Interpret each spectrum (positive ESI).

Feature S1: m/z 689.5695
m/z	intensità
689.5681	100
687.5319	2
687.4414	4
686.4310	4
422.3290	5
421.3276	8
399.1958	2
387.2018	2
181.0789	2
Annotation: Best ion formula, uncertain: C41H78NaO6+. A better scan would help confirm this. Eluted at 10.1 min.

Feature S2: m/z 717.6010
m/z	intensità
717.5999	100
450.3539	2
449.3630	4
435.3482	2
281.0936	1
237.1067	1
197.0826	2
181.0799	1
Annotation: Best ion formula, uncertain: C43H82NaO6+. A better scan would help confirm this. Eluted at 10.6 min.

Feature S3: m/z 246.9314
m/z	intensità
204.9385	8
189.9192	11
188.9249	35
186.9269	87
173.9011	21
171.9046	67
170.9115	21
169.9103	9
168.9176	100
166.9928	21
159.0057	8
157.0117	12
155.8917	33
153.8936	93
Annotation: Reads as inorganic or metal-containing ion. Eluted at 11.7 min.

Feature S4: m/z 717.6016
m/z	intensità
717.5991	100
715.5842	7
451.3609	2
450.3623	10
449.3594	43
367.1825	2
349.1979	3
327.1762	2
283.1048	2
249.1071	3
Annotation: Best ion formula, uncertain: C45H81O6+. A better scan would help confirm this. Eluted at 9.8 min.

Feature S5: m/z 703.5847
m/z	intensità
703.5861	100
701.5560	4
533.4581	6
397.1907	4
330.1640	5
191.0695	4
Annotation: Ion formula C42H80NaO6+; adduct and structure open. A better scan would help confirm this. Eluted at 10.7 min.

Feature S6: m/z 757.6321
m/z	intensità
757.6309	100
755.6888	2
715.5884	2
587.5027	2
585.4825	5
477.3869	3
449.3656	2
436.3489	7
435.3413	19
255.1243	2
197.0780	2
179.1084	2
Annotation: Best ion formula, uncertain: C46H86NaO6+. A better scan would help confirm this. Eluted at 10.7 min.

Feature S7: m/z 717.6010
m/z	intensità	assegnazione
717.6006	100	precursor
465.2736	1
450.3603	2
449.3602	3	C26H50NaO4+
436.3518	1
435.3453	4
411.1962	1
295.1550	2
181.0848	1	C10H13O3+
Annotation: Best ion formula, uncertain: C43H82NaO6+. Eluted at 10.6 min.

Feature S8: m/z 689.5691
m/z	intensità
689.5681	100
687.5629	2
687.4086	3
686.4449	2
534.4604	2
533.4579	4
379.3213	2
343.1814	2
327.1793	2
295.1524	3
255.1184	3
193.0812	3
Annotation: Best ion formula, uncertain: C41H78NaO6+. A better scan would help confirm this. Eluted at 10.1 min.

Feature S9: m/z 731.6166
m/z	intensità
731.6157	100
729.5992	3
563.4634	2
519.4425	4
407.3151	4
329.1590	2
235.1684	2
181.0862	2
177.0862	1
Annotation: Best ion formula, uncertain: C44H84NaO6+. A better scan would help confirm this. Eluted at 10.0 min.

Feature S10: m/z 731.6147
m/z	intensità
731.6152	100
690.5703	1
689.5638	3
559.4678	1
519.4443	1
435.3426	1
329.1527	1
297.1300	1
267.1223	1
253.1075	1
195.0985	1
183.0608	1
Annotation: Best ion formula, uncertain: C44H84NaO6+. A better scan would help confirm this. Eluted at 10.5 min.

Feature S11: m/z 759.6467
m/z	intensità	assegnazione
759.6461	100	precursor
757.6347	9
589.5076	2
588.5023	10
587.5019	16	C36H68NaO4+
585.4935	2
478.3969	8
477.3908	22	C28H54NaO4+
435.3402	3
329.1599	2
313.1661	1
305.2508	3
267.1205	2	C12H20NaO5+
163.0752	1	C10H11O2+
Annotation: Best ion formula, uncertain: C46H88NaO6+. Eluted at 10.6 min.

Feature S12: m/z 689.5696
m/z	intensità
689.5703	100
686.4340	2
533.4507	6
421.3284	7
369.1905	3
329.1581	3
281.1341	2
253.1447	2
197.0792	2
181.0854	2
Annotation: Best ion formula, uncertain: C41H78NaO6+. A better scan would help confirm this. Eluted at 10.1 min.

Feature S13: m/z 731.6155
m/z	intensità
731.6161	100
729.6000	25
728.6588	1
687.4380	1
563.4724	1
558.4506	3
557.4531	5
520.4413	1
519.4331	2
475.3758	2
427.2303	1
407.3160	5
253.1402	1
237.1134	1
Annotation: Best ion formula, uncertain: C44H84NaO6+. A better scan would help confirm this. Eluted at 10.1 min.

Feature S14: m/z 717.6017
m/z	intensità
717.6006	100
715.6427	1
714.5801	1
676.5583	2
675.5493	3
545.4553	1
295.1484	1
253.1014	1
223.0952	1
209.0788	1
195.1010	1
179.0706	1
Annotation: Ion formula C43H82NaO6+; adduct and structure open. A better scan would help confirm this. Eluted at 10.0 min.

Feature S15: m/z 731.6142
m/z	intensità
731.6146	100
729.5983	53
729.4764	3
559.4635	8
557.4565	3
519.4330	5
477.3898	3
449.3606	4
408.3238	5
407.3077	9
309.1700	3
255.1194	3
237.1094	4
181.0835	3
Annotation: Best ion formula, uncertain: C44H84NaO6+. A better scan would help confirm this. Eluted at 10.2 min.

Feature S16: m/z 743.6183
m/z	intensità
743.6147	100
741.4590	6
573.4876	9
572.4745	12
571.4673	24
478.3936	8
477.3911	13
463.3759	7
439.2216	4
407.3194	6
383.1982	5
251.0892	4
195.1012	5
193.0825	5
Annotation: Best ion formula, uncertain: C47H83O6+. Eluted at 10.9 min.

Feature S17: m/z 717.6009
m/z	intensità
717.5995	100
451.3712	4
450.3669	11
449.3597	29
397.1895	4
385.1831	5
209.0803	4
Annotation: Best ion formula, uncertain: C45H81O6+. A better scan would help confirm this. Eluted at 9.8 min.

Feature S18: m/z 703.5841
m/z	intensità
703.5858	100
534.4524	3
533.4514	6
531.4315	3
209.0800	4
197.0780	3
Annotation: Best ion formula, uncertain: C42H80NaO6+. Eluted at 10.7 min.

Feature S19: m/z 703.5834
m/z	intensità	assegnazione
703.5823	100	precursor
701.5536	1
701.4241	1
532.4426	3
531.4374	10	C32H60NaO4+
477.3898	1	C28H54NaO4+
449.3602	2	C26H50NaO4+
435.3430	2	C25H48NaO4+
381.2853	1
381.2020	1
380.2807	3
379.2816	15	C21H40NaO4+
255.1236	1
237.1116	1	C13H17O4+
Annotation: C42H80NaO6+; most likely C42H80O6 as [M+Na]+. No structure assigned. A better scan would help confirm this. Eluted at 9.9 min.
Chance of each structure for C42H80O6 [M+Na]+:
  0.16 2,2-bis(dodecanoyloxymethyl)butyl dodecanoate, CCCCCCCCCCCC(=O)OCC(CC)(COC(=O)CCCCCCCCCCC)COC(=O)CCCCCCCCCCC
  0.84 other

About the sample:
Instrument: maXis
Preparation in this study: Chemically synthesized acyl ester mixtures; LC-MS/MS on Bruker maXis HD Q-ToF, Kinetex polar C18 column, water/acetonitrile with 0.1% formic acid gradient, positive mode.
Run type: standard
Method: LC-MS/MS, maXis Q-ToF, positive mode
Material: synthetic acyl ester mixture with fatty acid C10:0
Dataset: Synthetic mixtures of acyl esters
MassIVE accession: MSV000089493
